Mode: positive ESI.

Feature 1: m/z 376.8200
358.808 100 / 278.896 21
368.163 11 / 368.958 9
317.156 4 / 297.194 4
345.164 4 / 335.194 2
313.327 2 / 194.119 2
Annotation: Likely inorganic or metal-containing ion. This scan alone may not settle the call. Eluted at 133 s.

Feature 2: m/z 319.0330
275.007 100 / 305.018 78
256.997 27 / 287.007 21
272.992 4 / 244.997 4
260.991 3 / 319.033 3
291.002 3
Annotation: Mass differences fit CH4O to 287.007. Candidate ion formulas, none certain: C8H15O11S+ (score 0.32, explains 100%). Eluted at 184 s.

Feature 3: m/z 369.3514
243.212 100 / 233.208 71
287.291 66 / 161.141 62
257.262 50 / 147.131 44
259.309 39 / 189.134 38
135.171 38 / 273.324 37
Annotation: Ion formula C27H45+; adduct and structure open. This scan alone may not settle the call. Some main peaks are unassigned, so the spectrum may be mixed. Eluted at 239 s.

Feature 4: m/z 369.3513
369.351 100 = precursor / 161.132 13 = C12H17+
147.117 12 = C11H15+ / 128.954 12
135.117 8 = C10H15+ / 243.211 6 = C18H27+
109.101 6 = C8H13+ / 175.148 6 = C13H19+
259.242 6 = C19H31+ / 215.180 6 = C16H23+
Annotation: Tentatively Cholesterol, CC(C)CCCC(C)C1CCC2C3CC=C4CC(O)CCC4(C)C3CCC12C (C27H46O, [M+H-H2O]+). Eluted at 761 s.
Possible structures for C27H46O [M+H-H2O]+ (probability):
- 0.61 Cholesterol, CC(C)CCCC(C)C1CCC2C3CC=C4CC(O)CCC4(C)C3CCC12C
- 0.39 not listed

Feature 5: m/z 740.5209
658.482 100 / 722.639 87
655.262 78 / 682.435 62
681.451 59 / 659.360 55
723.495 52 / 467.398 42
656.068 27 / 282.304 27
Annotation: Best ion formula, uncertain: C41H75NO8P+. Eluted at 807 s.

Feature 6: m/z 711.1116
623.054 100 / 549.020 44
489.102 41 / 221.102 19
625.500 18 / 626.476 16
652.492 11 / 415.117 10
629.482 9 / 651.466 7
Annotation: Likely siloxane background ion. This scan alone may not settle the call. Eluted at 829 s.

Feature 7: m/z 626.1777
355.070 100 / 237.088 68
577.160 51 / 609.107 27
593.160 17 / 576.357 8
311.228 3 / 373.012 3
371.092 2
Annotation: Likely siloxane background ion. This scan alone may not settle the call. Eluted at 1082 s.

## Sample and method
Mass spectrometer: LTQ Velos ETD
Preparation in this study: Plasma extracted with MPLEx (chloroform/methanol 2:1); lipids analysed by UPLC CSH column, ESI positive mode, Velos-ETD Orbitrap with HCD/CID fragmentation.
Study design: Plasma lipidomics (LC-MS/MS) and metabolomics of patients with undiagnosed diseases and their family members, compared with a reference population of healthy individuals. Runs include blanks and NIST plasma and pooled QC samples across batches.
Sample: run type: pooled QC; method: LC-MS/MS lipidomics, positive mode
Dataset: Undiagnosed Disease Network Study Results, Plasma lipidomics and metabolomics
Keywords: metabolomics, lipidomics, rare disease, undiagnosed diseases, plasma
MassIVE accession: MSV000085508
